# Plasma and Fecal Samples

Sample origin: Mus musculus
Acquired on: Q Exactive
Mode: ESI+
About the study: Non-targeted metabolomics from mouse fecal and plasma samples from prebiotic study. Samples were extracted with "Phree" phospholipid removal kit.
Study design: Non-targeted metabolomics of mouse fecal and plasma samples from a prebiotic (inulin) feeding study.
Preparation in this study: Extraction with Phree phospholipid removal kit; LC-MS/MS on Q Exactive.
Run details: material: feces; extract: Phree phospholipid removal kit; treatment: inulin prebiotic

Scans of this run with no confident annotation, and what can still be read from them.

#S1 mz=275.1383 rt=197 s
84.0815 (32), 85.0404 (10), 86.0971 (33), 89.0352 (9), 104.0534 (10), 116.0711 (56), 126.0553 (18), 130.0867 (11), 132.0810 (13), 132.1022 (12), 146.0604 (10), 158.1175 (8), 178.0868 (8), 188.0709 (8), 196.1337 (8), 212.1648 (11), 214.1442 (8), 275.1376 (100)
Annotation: Tentative formulas, best first: C15H19N2O3+ 0.69. The first would be C15H18N2O3 as [M+H]+. Under C15H19N2O3+: peaks explained: 188.0709 C11H10NO2+, 178.0868 C10H12NO2+, 146.0604 C9H8NO+, 132.1022 C6H14NO2+, 132.0810 C9H10N+, 130.0867 C6H12NO2+, 126.0553 C6H8NO2+, 116.0711 C5H10NO2+, 89.0352 C2H5N2O2+, 86.0971 C5H12N+, 85.0404 C3H5N2O+, 84.0815 C5H10N+.

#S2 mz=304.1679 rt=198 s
116.0711 (14) "C5H10NO2+", 118.0503 (51) "C4H8NO3+", 127.0868 (6) "C6H11N2O+", 130.0654 (18) "C9H8N+", 132.0811 (26) "C9H10N+", 144.0811 (36) "C10H10N+", 144.1385 (9) "C8H18NO+", 145.1421 (9), 146.0603 (13) "C9H8NO+", 159.0920 (88) "C10H11N2+", 170.0603 (23) "C11H8NO+", 188.0709 (100) "C11H10NO2+", 205.0976 (63) "C11H13N2O2+ (C5H9NO lost)", 240.1599 (7), 258.1684 (7), 259.1444 (7) "C15H19N2O2+ (CH3NO lost)", 286.1649 (8), 287.1393 (66) "C16H19N2O3+ (NH3 lost)"
Annotation: Likely Val-trp, CC(C)C(N)C(=O)NC(Cc1c[nH]c2ccccc12)C(=O)O or a close isomer (C16H21N3O3, [M+H]+). Class: Carboxylic acids and derivatives.
Ranked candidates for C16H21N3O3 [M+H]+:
- Val-trp, CC(C)C(N)C(=O)NC(Cc1c[nH]c2ccccc12)C(=O)O 24%
- tryptophylvaline, CC(C)C(NC(=O)C(N)Cc1c[nH]c2ccccc12)C(=O)O 9%
- something else 67%

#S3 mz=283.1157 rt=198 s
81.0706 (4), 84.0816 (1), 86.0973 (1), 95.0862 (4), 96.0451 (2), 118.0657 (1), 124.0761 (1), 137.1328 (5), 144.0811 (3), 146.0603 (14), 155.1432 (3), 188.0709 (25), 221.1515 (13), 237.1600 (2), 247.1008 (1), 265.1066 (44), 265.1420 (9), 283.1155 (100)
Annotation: Best ion formula, uncertain: C12H20NaO6+.

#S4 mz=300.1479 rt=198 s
81.0706 (15) "C6H9+", 84.0815 (2), 85.0655 (1), 86.0971 (4), 95.0861 (13) "C7H11+", 99.0810 (2), 114.0553 (2), 116.0711 (4), 137.1327 (30) "C10H17+", 141.0661 (2), 155.1432 (17) "C10H19O+", 157.1331 (1), 169.0608 (1), 219.1045 (2), 237.0909 (2), 247.1000 (9) "C11H19O4S+ (2 H2O + NH3 lost)", 265.1107 (100) "C11H21O5S+ (H2O + NH3 lost)", 282.2545 (1)
Annotation: Best ion formula, uncertain: C11H26NO6S+.

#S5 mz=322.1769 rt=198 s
84.0815 (25) "C5H10N+", 86.0971 (10) "C5H12N+", 98.0606 (100) "C5H8NO+", 116.0711 (11) "C5H10NO2+", 120.0811 (9) "C8H10N+", 126.0553 (58) "C6H8NO2+", 126.0915 (5) "C7H12NO+", 130.0865 (12) "C6H12NO2+", 134.0967 (9) "C9H12N+", 151.1230 (5) "C9H15N2+", 177.1023 (7) "C10H13N2O+", 200.1438 (5) "C14H18N+", 230.0455 (5), 258.1602 (11) "C15H20N3O+ (CH2O2 + H2O lost)", 259.1443 (16) "C15H19N2O2+ (CH5NO2 lost)", 276.1710 (31) "C15H22N3O2+ (CH2O2 lost)", 305.1864 (35), 322.1768 (52) "precursor"
Annotation: [M+H]+ of C16H23N3O4; a weak lead is Val-Gly-Phe, CC(C)C(N)C(=O)NCC(=O)NC(Cc1ccccc1)C(=O)O or something close to it. Class: Polypeptides. This scan alone may not settle the call.
Ranked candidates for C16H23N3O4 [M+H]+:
- Val-Gly-Phe, CC(C)C(N)C(=O)NCC(=O)NC(Cc1ccccc1)C(=O)O 66%
- something else 34%

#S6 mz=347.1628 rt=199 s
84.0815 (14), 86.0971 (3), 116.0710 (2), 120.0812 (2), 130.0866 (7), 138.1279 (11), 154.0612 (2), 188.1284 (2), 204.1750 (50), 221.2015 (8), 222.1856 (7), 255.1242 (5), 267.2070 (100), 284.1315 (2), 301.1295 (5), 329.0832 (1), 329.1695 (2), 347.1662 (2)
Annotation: Mass differences fit SO3 to 267.2070. By mass alone: 138.1279 C9H16N+, 130.0866 C6H12NO2+, 84.0815 C5H10N+.

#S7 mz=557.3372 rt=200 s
84.0815 (10) "C5H10N+", 86.0972 (6) "C5H12N+", 98.0972 (5) "C6H12N+", 112.1126 (20) "C7H14N+", 116.0712 (8) "C5H10NO2+", 129.1390 (17) "C7H17N2+", 151.0756 (5) "C9H11O2+", 155.1182 (5) "C8H15N2O+", 191.0706 (66) "C11H11O3+", 222.1123 (4) "C12H16NO3+", 247.1439 (5) "C14H19N2O2+", 248.1286 (15) "C14H18NO3+", 293.1880 (4) "C16H25N2O3+", 319.2033 (6) "C18H27N2O3+", 378.2396 (6) "C20H32N3O4+", 393.2470 (9) "C29H31N+•", 540.3087 (4) "C30H42N3O6+ (NH3 lost)", 557.3355 (100) "precursor"
Annotation: Best ion formula, uncertain: C30H45N4O6+.

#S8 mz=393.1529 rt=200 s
172.0604 (2), 204.0881 (8), 216.0882 (100), 218.1040 (2), 230.1037 (9), 240.0880 (37), 246.0986 (7), 258.0987 (5), 268.0832 (7), 272.1143 (6), 300.1093 (95) "C14H14N5O3+ (C2H7NO3 lost)", 311.0885 (2), 315.1193 (2), 333.1305 (4), 343.1154 (3), 361.1256 (7) "C15H17N6O5+ (CH4O lost)", 375.1410 (6) "C16H19N6O5+ (H2O lost)", 393.1535 (29) "precursor"
Annotation: Tentatively COC(=O)NC(C(=O)OC)C(O)Cc1c(C)nc2n(C)c3nc[nH]c3c(=O)n12 (C16H20N6O6, [M+H]+).
Ranked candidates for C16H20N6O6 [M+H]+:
- COC(=O)NC(C(=O)OC)C(O)Cc1c(C)nc2n(C)c3nc[nH]c3c(=O)n12 67%
- COC(=O)NC(CC(O)c1c(C)nc2n(C)c3nc[nH]c3c(=O)n12)C(=O)OC (in silico) 3%
- something else 30%

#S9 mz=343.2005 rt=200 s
81.0342 (6) "C5H5O+", 84.0814 (10) "C5H10N+", 86.0972 (40) "C5H12N+", 111.0445 (17) "C6H7O2+", 116.0711 (22) "C5H10NO2+", 117.0748 (6), 140.0710 (7) "C7H10NO2+", 155.0815 (10) "C7H11N2O2+", 166.0865 (9) "C9H12NO2+", 168.0658 (6) "C8H10NO3+", 184.0951 (8), 200.1843 (6), 229.1551 (47) "C11H21N2O3+", 239.1393 (20) "C12H19N2O3+", 267.1343 (34) "C13H19N2O4+ (C2H8N2O lost)", 309.1450 (100), 325.1767 (8), 326.1715 (34) "C15H24N3O5+ (NH3 lost)"
Annotation: Best ion formula, uncertain: C15H27N4O5+.

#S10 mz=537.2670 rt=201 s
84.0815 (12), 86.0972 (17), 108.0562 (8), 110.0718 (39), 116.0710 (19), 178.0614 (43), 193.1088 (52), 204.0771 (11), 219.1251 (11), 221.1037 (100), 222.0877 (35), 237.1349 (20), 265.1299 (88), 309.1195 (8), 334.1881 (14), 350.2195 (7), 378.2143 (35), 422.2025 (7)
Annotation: Mass differences fit C8H13NO5 to 334.1881. By mass alone: 116.0710 C5H10NO2+, 86.0972 C5H12N+, 84.0815 C5H10N+. Commonly read as 86.0972 (leucine or isoleucine immonium), though other structures fit.

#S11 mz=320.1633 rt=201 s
84.0815 (18) "C5H10N+", 86.0971 (21) "C5H12N+", 100.0763 (100) "C5H10NO+", 101.0795 (48), 113.0714 (48) "C5H9N2O+", 116.0711 (69) "C5H10NO2+", 120.0812 (29) "C8H10N+", 160.0971 (62) "C7H14NO3+", 161.0745 (19) "C6H13N2OS+", 161.1005 (57) "C8H17OS+", 177.1025 (25) "C10H13N2O+", 188.0346 (33), 196.1338 (21) "C11H18NO2+", 206.0448 (14), 242.1380 (22) "C12H20NO4+ (CH6N2S lost)", 260.1707 (28), 302.1804 (17), 320.1621 (18) "precursor"
Annotation: C13H26N3O4S+; most likely C13H25N3O4S as [M+H]+. No structure assigned. This scan alone may not settle the call.

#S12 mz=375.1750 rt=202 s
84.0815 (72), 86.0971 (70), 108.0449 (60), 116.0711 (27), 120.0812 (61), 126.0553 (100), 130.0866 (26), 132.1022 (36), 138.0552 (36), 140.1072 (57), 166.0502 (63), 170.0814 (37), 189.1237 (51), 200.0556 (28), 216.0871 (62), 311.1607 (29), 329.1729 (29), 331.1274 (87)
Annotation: Tentative formulas, best first: C16H27N2O8+ 0.52. The first would be C16H26N2O8 as [M+H]+. Under C16H27N2O8+: peaks explained: 329.1729 C15H25N2O6+, 311.1607 C15H23N2O5+, 216.0871 C9H14NO5+, 200.0556 C8H10NO5+, 189.1237 C8H17N2O3+, 170.0814 C8H12NO3+, 166.0502 C8H8NO3+, 140.1072 C8H14NO+, 138.0552 C7H8NO2+, 132.1022 C6H14NO2+, 130.0866 C6H12NO2+, 126.0553 C6H8NO2+, 120.0812 C8H10N+, 116.0711 C5H10NO2+, 108.0449 C6H6NO+, 86.0971 C5H12N+, 84.0815 C5H10N+.

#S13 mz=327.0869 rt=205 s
84.0815 (5) "C5H10N+", 86.0971 (2), 112.0761 (2), 116.0710 (2), 134.0464 (3), 148.1123 (5), 152.0345 (5) "C7H6NO3+", 165.0232 (2), 168.0657 (2), 175.1233 (7), 182.0498 (76) "C6H8N5S+", 208.0291 (100) "C7H6N5OS+", 213.1236 (2), 263.1757 (2), 281.1502 (3), 309.1302 (7), 309.1816 (2), 327.0886 (13) "precursor"
Annotation: Tentatively CSc1nc(NC(=O)NC(C(=O)O)C(C)O)c2[nH]cnc2n1 (C11H14N6O4S, [M+H]+).
Ranked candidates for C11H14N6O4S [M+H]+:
- CSc1nc(NC(=O)NC(C(=O)O)C(C)O)c2[nH]cnc2n1 54%
- something else 46%

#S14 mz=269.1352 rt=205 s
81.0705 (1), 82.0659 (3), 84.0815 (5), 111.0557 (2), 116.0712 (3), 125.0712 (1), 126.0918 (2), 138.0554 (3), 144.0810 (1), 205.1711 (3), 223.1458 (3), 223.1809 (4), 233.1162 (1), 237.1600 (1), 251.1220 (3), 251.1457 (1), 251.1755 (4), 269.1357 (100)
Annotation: By mass alone: 116.0712 C5H10NO2+, 81.0705 C6H9+.

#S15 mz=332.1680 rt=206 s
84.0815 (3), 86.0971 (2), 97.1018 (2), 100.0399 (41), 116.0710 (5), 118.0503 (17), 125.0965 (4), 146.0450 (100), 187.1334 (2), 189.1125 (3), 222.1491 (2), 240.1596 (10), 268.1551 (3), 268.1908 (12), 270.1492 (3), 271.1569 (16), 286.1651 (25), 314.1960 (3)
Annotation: By mass alone: 118.0503 C4H8NO3+, 116.0710 C5H10NO2+, 100.0399 C4H6NO2+. Tentative formulas, best first: C13H27NNaO7+ 0.10.

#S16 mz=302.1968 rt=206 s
84.0815 (4) "C5H10N+", 86.0607 (14) "C4H8NO+", 86.0971 (5) "C5H12N+", 87.0447 (10) "C4H7O2+", 95.0862 (5) "C7H11+", 98.0607 (6) "C5H8NO+", 112.0762 (6) "C6H10NO+", 116.0711 (5) "C5H10NO2+", 130.1229 (7) "C7H16NO+", 135.1171 (6) "C10H15+", 163.1120 (19) "C11H15O+", 198.1492 (7) "C11H20NO2+", 238.1804 (5) "C14H24NO2+ (CH2O2 + H2O lost)", 266.1756 (10) "C15H24NO3+ (2 H2O lost)", 266.2118 (18), 284.1861 (15) "C15H26NO4+ (H2O lost)", 284.2221 (36), 302.1963 (100) "precursor"
Annotation: C15H28NO5+; most likely C15H27NO5 as [M+H]+. No structure assigned. Class: Carboxylic acids and derivatives.

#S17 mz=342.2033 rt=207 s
85.0290 (5) "C4H5O2+", 86.0970 (6) "C5H12N+", 89.0603 (9) "C4H9O2+", 112.1125 (25) "C7H14N+", 113.0601 (7) "C6H9O2+", 114.1281 (5) "C7H16N+", 116.0710 (69) "C5H10NO2+", 127.0392 (5) "C6H7O3+", 133.0861 (10) "C6H13O3+", 140.1071 (5) "C8H14NO+", 142.1228 (31) "C8H16NO+", 169.1337 (8) "C9H17N2O+", 173.0922 (23) "C7H13N2O3+", 199.1442 (100) "C10H19N2O2+", 227.1391 (62) "C11H19N2O3+", 255.1704 (76) "C13H23N2O3+ (C3H5NO2 lost)", 307.1750 (5), 342.2025 (24) "precursor"
Annotation: C16H28N3O5+; most likely C16H27N3O5 as [M+H]+. No structure assigned.

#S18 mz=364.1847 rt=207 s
84.0815 (1), 98.0218 (4) "C2H5NNaO2+", 116.0709 (1), 138.0528 (2), 195.0743 (87) "C7H12N2NaO3+", 237.1212 (40) "C10H18N2NaO3+", 251.0636 (2), 267.1316 (2), 334.1740 (100) "C15H25N3NaO4+ (CH2O lost)", 364.1842 (84) "precursor"
Annotation: Best ion formula, uncertain: C16H27N3NaO5+.

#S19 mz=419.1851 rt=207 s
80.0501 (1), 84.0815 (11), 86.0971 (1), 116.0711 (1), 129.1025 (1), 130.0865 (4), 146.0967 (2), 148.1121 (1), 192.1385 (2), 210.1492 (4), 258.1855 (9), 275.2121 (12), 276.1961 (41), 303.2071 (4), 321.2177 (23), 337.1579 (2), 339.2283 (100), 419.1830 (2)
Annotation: Mass differences fit SO3 to 339.2283. By mass alone: 84.0815 C5H10N+. Tentative formulas, best first: C18H31N2O7S+ 0.37.

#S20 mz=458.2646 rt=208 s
84.0807 (6) "C5H10N+", 86.0971 (5) "C5H12N+", 112.1126 (6) "C7H14N+", 116.0711 (6) "C5H10NO2+", 249.0907 (2), 267.1018 (7) "C17H15O3+", 294.1125 (5), 295.0970 (15), 313.1078 (2), 324.1593 (10) "C20H22NO3+", 326.1749 (4), 352.1545 (6), 370.1655 (100) "C21H24NO5+ (C4H12N2 lost)", 384.1814 (2), 387.1920 (18) "C21H27N2O5+ (C4H9N lost)", 397.2493 (3), 441.2391 (48) "C25H33N2O5+ (NH3 lost)", 458.2660 (88) "precursor"
Annotation: Best ion formula, uncertain: C25H36N3O5+. This scan alone may not settle the call.

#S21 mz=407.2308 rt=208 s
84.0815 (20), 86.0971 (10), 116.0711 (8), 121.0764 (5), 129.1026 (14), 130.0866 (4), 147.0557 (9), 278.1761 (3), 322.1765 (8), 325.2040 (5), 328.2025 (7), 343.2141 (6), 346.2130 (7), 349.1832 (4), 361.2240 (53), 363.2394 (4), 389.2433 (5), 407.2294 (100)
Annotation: Mass differences fit CH2O2 + H2O to 343.2141. By mass alone: 130.0866 C6H12NO2+, 129.1026 C6H13N2O+, 121.0764 C7H9N2+, 116.0711 C5H10NO2+, 86.0971 C5H12N+, 84.0815 C5H10N+. Commonly read as 86.0971 (leucine or isoleucine immonium), 84.0815 (lysine or pipecolate immonium), though other structures fit. Tentative formulas, best first: C20H31N4O5+ 0.28.

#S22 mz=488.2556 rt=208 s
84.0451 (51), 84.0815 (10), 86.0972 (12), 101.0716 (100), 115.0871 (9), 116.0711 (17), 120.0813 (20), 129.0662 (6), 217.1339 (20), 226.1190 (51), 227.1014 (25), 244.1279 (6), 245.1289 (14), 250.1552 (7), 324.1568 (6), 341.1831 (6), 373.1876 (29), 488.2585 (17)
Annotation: By mass alone: 129.0662 C5H9N2O2+, 120.0813 C8H10N+, 116.0711 C5H10NO2+, 115.0871 C5H11N2O+, 101.0716 C4H9N2O+, 86.0972 C5H12N+, 84.0815 C5H10N+, 84.0451 C4H6NO+. Commonly read as 120.0813 (phenylalanine immonium), 84.0451 (glutamate or glutamine fragment), though other structures fit.

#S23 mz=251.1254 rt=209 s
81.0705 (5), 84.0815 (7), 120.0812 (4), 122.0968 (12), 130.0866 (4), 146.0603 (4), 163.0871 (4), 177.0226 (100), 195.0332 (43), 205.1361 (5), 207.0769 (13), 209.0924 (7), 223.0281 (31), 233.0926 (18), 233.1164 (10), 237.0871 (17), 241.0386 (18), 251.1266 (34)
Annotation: C12H20NaO4+; most likely C12H20O4 as [M+Na]+. No structure assigned. Much of the strong signal is not assigned to this ion.

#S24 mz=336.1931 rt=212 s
84.0815 (3), 116.0711 (3), 120.0812 (7) "C8H10N+", 123.0444 (3), 143.1181 (30) "C7H15N2O+", 160.0997 (17) "C10H12N2+•", 161.1075 (3), 166.0865 (7) "C9H12NO2+", 171.1131 (10) "C8H15N2O2+", 175.0756 (2), 175.1233 (11) "C11H15N2+", 176.0792 (3), 177.1025 (6) "C10H13N2O+", 193.1339 (6) "C11H17N2O+", 272.1765 (4), 300.1309 (3), 318.1816 (100) "C17H24N3O3+ (H2O lost)", 336.1920 (40) "precursor"
Annotation: C17H26N3O4+; most likely C17H25N3O4 as [M+H]+. No structure assigned.
Ranked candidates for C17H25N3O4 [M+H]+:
- Gly-Leu-Phe, CC(C)CC(NC(=O)CN)C(=O)NC(Cc1ccccc1)C(=O)O 13%
- CC(C)CC(N)C(=O)N(C(=O)CN)C(Cc1ccccc1)C(=O)O 4%
- something else 83%

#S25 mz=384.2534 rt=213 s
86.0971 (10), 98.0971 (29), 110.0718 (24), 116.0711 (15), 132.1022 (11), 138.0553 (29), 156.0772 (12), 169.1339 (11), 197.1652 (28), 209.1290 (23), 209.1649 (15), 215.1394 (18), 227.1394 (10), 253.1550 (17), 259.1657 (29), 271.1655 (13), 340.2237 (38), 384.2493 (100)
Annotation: By mass alone: 156.0772 C6H10N3O2+, 132.1022 C6H14NO2+, 116.0711 C5H10NO2+, 98.0971 C6H12N+, 86.0971 C5H12N+. Commonly read as 86.0971 (leucine or isoleucine immonium), though other structures fit.
